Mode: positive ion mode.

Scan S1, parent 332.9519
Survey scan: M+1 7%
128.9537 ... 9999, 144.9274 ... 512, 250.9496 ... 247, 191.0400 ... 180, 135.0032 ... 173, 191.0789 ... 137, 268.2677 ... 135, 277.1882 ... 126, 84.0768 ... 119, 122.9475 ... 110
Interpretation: Candidate ion formulas, none certain: C5H7N2O11P2+ (50% of fragment height). RT 24 s.

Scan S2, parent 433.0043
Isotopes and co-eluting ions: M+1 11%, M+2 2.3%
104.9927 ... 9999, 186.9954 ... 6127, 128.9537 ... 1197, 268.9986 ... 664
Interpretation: Likely salt cluster ion: C10H15O10Na6+. RT 24 s.

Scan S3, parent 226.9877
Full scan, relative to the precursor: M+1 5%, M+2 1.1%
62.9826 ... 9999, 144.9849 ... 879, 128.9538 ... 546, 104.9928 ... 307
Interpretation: Likely salt cluster ion: C4H7O5Na4+. RT 25 s.

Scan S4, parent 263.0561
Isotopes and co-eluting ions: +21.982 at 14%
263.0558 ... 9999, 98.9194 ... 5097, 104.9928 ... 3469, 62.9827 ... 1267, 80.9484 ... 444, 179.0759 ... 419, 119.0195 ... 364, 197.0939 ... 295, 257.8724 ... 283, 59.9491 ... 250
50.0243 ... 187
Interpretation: Likely inorganic or metal-containing ion. RT 25 s.

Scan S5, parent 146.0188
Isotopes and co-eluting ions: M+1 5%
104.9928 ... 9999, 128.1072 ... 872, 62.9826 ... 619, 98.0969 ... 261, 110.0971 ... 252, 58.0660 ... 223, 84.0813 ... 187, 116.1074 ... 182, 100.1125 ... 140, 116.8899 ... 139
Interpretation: Likely salt cluster ion: C4H6NO2Na2+. RT 25 s.

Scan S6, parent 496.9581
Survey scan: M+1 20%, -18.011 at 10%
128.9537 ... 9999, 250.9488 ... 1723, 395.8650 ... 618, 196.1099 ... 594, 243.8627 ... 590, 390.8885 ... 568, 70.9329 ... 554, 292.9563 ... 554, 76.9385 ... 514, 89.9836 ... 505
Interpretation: Likely inorganic or metal-containing ion. RT 25 s.

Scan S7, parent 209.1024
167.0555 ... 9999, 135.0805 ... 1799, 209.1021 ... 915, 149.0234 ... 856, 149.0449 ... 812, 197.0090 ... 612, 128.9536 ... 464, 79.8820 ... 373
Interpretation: Best ion formula, uncertain: C8H17O6+. The spectrum may be mixed. RT 26 s.
Assigned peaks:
149.0449 = C5H9O5+ (loss of C3H8O)
167.0555 = C5H11O6+ (loss of C3H6)
209.1021 = precursor
Ranked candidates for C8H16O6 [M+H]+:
propan-2-yl (2S,3R,4R)-2,3,4,5-tetrahydroxypentanoate, CC(C)OC(=O)C(O)C(O)C(O)CO: 19%
other: 81%

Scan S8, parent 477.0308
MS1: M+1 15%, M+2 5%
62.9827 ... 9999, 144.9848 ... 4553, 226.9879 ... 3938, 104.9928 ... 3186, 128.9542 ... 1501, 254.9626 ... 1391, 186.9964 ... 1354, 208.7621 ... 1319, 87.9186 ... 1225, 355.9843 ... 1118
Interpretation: Likely inorganic or metal-containing ion. RT 26 s.

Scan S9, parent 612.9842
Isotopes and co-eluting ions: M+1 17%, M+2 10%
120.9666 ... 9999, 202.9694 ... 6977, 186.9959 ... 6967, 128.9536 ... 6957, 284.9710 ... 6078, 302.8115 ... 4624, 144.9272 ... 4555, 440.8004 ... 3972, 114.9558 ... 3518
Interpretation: Likely inorganic or metal-containing ion. This scan alone may not settle the call. RT 26 s.

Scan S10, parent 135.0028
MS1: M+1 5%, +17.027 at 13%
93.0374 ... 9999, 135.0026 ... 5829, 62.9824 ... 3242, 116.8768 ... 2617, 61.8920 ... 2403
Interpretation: Likely inorganic or metal-containing ion. RT 26 s.

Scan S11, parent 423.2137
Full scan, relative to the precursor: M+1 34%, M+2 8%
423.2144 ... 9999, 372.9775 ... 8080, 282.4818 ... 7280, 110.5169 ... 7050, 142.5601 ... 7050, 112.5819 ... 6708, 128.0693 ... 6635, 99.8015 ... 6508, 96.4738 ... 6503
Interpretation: Best ion formula, uncertain: C24H32NaO5+. This ion alone may not settle the call. Much of the strong signal is not assigned to this ion. RT 26 s.

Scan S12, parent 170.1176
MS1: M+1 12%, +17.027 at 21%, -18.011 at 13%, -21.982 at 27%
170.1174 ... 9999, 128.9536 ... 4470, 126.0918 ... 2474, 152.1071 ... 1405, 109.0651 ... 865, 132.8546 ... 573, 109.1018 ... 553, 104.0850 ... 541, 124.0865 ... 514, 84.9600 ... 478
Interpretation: Best ion formula, uncertain: C9H16NO2+. RT 27 s.

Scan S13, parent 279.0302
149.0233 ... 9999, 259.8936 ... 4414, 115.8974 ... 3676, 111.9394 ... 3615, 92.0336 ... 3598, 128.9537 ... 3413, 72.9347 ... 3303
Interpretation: Likely inorganic or metal-containing ion. The spectrum may be mixed. RT 27 s.

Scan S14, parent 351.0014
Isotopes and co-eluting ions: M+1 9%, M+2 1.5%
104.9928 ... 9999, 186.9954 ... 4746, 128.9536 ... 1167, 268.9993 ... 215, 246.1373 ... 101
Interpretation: Likely salt cluster ion: C8H12O8Na5+. RT 27 s.

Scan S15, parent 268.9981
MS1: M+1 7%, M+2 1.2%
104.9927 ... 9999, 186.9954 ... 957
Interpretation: Likely salt cluster ion: C6H9O6Na4+. RT 28 s.

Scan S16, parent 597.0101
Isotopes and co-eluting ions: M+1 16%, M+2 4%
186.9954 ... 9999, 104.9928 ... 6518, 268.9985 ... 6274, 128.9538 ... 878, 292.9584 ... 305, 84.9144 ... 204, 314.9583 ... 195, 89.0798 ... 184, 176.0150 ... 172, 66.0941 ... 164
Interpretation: Likely salt cluster ion: C14H21O14Na8+. RT 29 s.

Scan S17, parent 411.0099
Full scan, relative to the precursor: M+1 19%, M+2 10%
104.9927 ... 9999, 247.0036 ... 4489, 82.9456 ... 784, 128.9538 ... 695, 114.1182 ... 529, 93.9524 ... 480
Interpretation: Candidate ion formulas, none certain: C10H13N4O10P2+ (73% of fragment height). The first would be C10H12N4O10P2 as [M+H]+. RT 30 s.

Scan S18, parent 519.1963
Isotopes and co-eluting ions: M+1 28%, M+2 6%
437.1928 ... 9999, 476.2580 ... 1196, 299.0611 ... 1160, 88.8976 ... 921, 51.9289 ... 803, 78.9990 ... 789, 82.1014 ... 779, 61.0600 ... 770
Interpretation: Likely siloxane background ion. This scan alone may not settle the call. RT 30 s.

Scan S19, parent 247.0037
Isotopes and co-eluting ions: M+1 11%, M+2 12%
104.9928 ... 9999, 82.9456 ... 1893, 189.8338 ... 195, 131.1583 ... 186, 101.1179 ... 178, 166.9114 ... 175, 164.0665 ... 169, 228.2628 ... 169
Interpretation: Candidate ion formulas, none certain: C5H12O7PS+ (45% of fragment height). RT 31 s.

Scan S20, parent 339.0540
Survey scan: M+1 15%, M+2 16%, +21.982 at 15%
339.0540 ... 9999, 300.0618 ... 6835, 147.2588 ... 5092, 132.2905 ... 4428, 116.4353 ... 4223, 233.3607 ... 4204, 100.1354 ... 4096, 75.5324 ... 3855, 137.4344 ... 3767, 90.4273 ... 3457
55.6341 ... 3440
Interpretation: Likely inorganic or metal-containing ion. This scan alone may not settle the call. RT 31 s.

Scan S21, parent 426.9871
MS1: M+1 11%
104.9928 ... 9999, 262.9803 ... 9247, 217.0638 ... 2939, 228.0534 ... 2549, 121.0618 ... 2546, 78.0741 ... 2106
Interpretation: Likely inorganic or metal-containing ion. This scan alone may not settle the call. RT 32 s.

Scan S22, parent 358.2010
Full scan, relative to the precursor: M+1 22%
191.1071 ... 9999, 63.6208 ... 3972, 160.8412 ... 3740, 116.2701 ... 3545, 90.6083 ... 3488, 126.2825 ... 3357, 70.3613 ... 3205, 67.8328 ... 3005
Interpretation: Ion formula C21H28NO4+; adduct and structure open. This scan alone may not settle the call. Much of the strong signal is not assigned to this ion. RT 32 s.

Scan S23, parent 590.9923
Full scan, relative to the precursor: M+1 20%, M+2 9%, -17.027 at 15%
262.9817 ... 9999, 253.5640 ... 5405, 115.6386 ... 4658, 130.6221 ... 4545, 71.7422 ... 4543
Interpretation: Likely inorganic or metal-containing ion. This scan alone may not settle the call. RT 32 s.

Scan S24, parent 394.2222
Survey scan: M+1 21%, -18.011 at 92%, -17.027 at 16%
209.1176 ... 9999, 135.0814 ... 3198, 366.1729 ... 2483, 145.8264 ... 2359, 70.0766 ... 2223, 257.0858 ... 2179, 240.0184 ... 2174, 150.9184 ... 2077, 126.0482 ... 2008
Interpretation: [M+NH4]+ of C21H28O6, probably Bisphenol A bis(2,3-dihydroxypropyl) ether, CC(C)(c1ccc(OCC(O)CO)cc1)c1ccc(OCC(O)CO)cc1. RT 33 s.

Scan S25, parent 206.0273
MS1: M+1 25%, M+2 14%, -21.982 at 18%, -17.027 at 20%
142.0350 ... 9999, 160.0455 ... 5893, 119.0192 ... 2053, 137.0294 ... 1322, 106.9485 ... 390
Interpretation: Likely magnesium adduct ion: MgC5H10O7+. RT 34 s.

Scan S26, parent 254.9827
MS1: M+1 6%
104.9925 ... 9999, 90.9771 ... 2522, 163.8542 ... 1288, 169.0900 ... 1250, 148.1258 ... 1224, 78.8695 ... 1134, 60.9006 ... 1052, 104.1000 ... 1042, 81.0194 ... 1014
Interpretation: Likely salt cluster ion: C5H7O6Na4+. This scan alone may not settle the call. RT 35 s.

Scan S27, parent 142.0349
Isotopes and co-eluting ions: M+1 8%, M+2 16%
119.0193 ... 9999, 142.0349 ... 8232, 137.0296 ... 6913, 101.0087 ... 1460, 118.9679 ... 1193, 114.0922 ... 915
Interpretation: Likely magnesium adduct ion: MgC4H8NO3+. RT 35 s.

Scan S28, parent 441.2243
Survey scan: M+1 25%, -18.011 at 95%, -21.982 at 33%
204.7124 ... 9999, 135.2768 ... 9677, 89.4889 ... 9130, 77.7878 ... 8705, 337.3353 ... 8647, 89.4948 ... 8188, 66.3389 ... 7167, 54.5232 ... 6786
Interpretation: Best ion formula, uncertain: C24H34NaO6+. This scan alone may not settle the call. Much of the strong signal is not assigned to this ion. RT 35 s.

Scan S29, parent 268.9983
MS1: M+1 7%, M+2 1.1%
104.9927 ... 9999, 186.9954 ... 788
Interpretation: Likely salt cluster ion: C6H9O6Na4+. RT 37 s.

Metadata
Source: Homo sapiens
Instrument: Thermo Scientific Q Exactive Orbitrap
This injection: treatment: intracerebroventricular transplantation of allogeneic neural stem cells; material: cerebrospinal fluid; time: 1 month after transplantation; method: lipidomics positive mode; clinical group: secondary progressive multiple sclerosis; time group: FU1
Project: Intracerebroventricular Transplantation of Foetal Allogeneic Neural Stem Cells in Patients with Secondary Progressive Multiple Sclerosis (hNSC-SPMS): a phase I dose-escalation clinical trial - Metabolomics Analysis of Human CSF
